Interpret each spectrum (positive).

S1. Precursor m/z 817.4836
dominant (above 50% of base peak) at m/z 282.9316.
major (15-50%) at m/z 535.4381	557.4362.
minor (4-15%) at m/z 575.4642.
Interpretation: Tentative composition C40H75NaO13P+. This scan alone may not settle the call. Much of the strong signal is not assigned to this ion. Retention 13.9 min.

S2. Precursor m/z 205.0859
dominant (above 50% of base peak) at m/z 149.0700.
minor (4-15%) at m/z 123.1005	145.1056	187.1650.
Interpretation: Tentative composition C12H13O3+. This scan alone may not settle the call. Much of the strong signal is not assigned to this ion. Retention 14.3 min.

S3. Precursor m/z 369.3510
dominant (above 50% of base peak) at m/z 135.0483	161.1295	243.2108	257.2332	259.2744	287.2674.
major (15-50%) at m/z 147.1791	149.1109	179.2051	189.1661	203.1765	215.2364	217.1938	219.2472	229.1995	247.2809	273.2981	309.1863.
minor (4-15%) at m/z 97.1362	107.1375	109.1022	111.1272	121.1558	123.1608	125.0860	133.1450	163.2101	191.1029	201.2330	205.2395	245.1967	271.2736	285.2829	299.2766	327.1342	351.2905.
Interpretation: Tentative composition C27H45+. Much of the strong signal is not assigned to this ion. Retention 13.8 min.

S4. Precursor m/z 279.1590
dominant (above 50% of base peak) at m/z 149.0233 [C8H5O3+].
Interpretation: Likely formula C16H22O4 ([M+H]+, ion C16H23O4+). Likely class: Benzene and substituted derivatives. Estimated probability 0.98. Retention 14.0 min.
Candidates for C16H22O4 [M+H]+, with the chance of each: Dibutyl phthalate, CCCCOC(=O)c1ccccc1C(=O)OCCCC: 0.30 | Diisobutyl phthalate, CC(C)COC(=O)c1ccccc1C(=O)OCC(C)C: 0.11 | MEHP, CCCCC(CC)COC(=O)c1ccccc1C(=O)O: 0.07 | Octyl hydrogen phthalate, CCCCCCCCOC(=O)c1ccccc1C(=O)O: 0.05 | not listed: 0.47

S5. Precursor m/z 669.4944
dominant (above 50% of base peak) at m/z 486.4283.
major (15-50%) at m/z 610.4203 [C32H62NNaO6P+ loss of C3H9N].
minor (4-15%) at m/z 146.9819 [C2H5NaO4P+]	669.4962 [precursor].
Interpretation: Tentatively the lipid SM 30:1;O2 (C35H71N2O6P, [M+Na]+). Estimated probability 0.54. Retention 13.7 min.

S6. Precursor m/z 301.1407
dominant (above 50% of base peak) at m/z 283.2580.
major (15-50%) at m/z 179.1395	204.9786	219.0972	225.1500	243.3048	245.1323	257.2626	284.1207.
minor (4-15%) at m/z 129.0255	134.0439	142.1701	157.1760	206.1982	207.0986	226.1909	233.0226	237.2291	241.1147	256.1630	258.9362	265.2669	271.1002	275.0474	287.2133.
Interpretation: Ion formula C16H22NaO4+; adduct and structure open. Another ion of the same compound would help confirm this. Much of the strong signal is not assigned to this ion. Retention 14.1 min.

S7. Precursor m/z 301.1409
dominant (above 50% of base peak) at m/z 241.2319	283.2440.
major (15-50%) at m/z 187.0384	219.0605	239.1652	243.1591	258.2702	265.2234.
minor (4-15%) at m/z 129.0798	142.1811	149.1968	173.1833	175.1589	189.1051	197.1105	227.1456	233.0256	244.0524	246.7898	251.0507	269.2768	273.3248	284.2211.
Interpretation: Tentative composition C16H22NaO4+. This scan alone may not settle the call. Much of the strong signal is not assigned to this ion. Retention 13.7 min.

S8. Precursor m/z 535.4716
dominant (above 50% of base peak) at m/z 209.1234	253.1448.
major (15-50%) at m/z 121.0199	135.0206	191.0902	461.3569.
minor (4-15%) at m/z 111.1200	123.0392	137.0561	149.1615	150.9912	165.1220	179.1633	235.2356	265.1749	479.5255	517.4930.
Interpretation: Ion formula C34H63O4+; adduct and structure open. This scan alone may not settle the call. Retention 13.9 min.

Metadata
MS platform: LTQ Velos ETD
Study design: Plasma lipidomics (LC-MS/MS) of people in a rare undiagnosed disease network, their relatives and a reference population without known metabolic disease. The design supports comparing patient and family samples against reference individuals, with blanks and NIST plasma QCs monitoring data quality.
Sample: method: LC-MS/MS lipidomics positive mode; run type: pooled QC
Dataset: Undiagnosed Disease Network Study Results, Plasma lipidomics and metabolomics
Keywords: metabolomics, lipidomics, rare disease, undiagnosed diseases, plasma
